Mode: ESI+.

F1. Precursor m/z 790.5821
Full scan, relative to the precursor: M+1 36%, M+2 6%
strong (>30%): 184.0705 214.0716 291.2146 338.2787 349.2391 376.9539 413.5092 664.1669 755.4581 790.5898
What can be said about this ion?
No confident formula. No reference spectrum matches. Retention time: 1816 s. CE 15.

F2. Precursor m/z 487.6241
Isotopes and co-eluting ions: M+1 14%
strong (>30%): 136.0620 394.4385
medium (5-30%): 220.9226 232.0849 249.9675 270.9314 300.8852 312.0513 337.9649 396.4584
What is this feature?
Reads as multiply charged ion. Another ion of the same compound would help confirm this. Retention time: 1816 s. CE 15.

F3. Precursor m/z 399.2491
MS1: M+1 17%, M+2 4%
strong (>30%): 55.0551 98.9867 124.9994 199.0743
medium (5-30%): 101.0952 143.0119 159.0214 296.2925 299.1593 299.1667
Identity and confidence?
Tentative composition C18H40O7P+. Retention time: 1813 s. CE 15.

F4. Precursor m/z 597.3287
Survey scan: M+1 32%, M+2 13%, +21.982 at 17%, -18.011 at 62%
strong (>30%): 261.1267 499.3529 [C27H51N2O4S+ (H3PO4 lost)] 500.3569
medium (5-30%): 99.0559 [C4H7N2O+] 175.1342 184.0951 [C9H14NO3+] 243.1202 262.1326 359.1071 501.3530
What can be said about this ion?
[M+H]+ of C27H53N2O8PS; a weak lead is hexadecanoyl-4'-phosphopantetheine, CCCCCCCCCCCCCCCC(=O)SCCNC(=O)CCNC(=O)C(O)C(C)(C)COP(=O)(O)O or something close to it. Retention time: 1817 s. CE 15.
Structure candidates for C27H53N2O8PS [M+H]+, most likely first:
- 60% hexadecanoyl-4'-phosphopantetheine, CCCCCCCCCCCCCCCC(=O)SCCNC(=O)CCNC(=O)C(O)C(C)(C)COP(=O)(O)O
- 40% something else

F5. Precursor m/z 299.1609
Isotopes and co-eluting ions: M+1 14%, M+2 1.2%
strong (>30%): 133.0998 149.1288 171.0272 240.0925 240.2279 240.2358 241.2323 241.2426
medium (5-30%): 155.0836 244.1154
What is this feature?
Tentative composition C12H28O6P+. May be an in-source fragment. Much of the strong signal is not assigned to this ion. Retention time: 1813 s. CE 15.

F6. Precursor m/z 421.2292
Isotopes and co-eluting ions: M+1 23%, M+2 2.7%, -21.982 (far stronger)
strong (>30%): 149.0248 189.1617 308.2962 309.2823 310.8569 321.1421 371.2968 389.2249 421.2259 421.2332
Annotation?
Tentatively Tri(butoxyethyl)phosphate, CCCCOCCOP(=O)(OCCOCCCC)OCCOCCCC (C18H39O7P, [M+Na]+). Retention time: 1816 s. CE 15.

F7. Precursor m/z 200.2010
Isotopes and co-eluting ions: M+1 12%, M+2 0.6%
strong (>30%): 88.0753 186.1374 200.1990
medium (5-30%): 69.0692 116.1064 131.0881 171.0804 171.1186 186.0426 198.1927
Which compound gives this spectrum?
Tentative composition C12H26NO+. Retention time: 1814 s. CE 15.

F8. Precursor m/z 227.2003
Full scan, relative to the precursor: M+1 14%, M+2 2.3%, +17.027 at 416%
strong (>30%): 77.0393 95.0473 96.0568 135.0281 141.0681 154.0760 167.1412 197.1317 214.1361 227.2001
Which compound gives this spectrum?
Tentative composition C14H27O2+. Another ion of the same compound would help confirm this. Much of the strong signal is not assigned to this ion. Retention time: 1812 s. CE 15.

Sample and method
Acquired on: Waters SYNAPT G2-S
